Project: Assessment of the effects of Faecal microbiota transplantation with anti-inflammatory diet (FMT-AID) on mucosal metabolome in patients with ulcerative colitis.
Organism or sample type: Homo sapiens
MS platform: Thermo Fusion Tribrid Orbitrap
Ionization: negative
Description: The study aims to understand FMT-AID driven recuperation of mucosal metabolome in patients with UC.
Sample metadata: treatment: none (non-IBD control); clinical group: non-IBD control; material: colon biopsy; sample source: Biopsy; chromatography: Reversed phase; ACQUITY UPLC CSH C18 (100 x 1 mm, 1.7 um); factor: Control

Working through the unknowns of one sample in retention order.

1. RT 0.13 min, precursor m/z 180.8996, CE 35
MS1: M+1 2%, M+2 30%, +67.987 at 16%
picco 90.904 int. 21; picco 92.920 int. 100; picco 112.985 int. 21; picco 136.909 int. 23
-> Reads as inorganic or metal-containing ion.

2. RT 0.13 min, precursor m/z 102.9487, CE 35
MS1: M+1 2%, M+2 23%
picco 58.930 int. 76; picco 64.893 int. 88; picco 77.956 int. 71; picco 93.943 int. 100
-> Reads as inorganic or metal-containing ion.

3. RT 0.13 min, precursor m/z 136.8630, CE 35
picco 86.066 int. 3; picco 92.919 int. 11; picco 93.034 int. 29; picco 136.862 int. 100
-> Reads as inorganic or metal-containing ion. This scan alone may not settle the call. The spectrum may be mixed.

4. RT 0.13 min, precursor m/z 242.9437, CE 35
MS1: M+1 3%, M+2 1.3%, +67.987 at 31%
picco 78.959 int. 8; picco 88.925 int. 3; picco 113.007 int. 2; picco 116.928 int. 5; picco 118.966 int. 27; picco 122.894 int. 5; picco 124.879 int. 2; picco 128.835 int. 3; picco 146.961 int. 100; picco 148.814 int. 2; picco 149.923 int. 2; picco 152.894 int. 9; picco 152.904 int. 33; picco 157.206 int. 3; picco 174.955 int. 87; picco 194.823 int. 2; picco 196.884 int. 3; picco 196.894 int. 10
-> Reads as inorganic or metal-containing ion.

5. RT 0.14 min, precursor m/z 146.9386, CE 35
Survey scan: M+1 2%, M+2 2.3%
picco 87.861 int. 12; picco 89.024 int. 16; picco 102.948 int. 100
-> Reads as iron adduct ion (FeC2H3O4-). This scan alone may not settle the call.

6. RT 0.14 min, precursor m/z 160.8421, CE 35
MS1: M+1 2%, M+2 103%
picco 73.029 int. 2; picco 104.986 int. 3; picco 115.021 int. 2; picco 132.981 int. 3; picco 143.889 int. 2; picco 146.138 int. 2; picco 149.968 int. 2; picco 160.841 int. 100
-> Reads as inorganic or metal-containing ion. This scan alone may not settle the call.

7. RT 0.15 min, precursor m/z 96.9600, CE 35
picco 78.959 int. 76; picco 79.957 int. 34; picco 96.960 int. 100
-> Reads as inorganic or metal-containing ion.

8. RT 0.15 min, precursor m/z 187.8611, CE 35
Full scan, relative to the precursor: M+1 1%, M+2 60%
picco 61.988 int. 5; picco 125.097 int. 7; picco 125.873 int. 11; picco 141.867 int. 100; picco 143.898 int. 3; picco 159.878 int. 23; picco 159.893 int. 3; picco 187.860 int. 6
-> Reads as inorganic or metal-containing ion.

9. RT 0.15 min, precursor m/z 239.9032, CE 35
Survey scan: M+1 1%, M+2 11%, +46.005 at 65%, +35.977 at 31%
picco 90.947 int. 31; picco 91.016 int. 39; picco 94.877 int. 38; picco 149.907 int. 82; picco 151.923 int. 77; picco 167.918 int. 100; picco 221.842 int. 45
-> Reads as inorganic or metal-containing ion.

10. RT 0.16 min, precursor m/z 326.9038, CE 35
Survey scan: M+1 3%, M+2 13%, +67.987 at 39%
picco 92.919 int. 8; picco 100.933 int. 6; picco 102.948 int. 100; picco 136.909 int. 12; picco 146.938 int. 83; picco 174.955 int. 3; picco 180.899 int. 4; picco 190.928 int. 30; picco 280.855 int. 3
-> Reads as inorganic or metal-containing ion.

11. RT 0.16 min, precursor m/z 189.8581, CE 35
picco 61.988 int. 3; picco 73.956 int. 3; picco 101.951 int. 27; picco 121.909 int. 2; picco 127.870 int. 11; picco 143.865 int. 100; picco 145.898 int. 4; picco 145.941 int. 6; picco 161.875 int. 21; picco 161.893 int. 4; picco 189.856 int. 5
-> Reads as inorganic or metal-containing ion.

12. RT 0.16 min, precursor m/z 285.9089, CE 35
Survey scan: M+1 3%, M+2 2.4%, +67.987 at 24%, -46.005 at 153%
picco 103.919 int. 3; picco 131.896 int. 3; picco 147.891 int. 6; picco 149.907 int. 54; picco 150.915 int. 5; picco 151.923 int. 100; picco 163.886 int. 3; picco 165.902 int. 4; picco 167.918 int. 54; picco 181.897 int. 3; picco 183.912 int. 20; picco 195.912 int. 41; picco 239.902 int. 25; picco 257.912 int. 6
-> Reads as inorganic or metal-containing ion.

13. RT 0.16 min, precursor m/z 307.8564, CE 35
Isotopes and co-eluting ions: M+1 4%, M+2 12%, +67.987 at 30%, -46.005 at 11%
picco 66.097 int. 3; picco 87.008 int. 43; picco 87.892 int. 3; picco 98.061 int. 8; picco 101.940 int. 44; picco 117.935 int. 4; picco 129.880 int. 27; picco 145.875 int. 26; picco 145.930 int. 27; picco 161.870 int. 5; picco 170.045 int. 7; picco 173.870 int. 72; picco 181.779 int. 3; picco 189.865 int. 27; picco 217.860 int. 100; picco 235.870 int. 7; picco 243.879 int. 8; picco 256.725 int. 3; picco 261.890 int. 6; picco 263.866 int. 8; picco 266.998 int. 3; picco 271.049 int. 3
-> Reads as inorganic or metal-containing ion.

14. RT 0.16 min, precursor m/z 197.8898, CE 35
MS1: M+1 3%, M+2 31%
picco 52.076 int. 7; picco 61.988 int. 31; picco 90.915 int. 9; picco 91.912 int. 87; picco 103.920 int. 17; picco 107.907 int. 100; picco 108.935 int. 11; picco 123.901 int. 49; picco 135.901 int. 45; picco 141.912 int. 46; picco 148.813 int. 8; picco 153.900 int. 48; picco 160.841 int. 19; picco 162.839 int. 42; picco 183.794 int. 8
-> Reads as inorganic or metal-containing ion.

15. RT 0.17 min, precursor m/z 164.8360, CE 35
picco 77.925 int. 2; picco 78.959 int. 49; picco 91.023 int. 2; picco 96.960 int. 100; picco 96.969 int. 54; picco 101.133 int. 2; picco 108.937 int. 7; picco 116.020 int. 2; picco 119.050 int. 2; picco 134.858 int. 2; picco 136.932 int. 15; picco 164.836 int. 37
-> Reads as inorganic or metal-containing ion. The spectrum may be mixed.
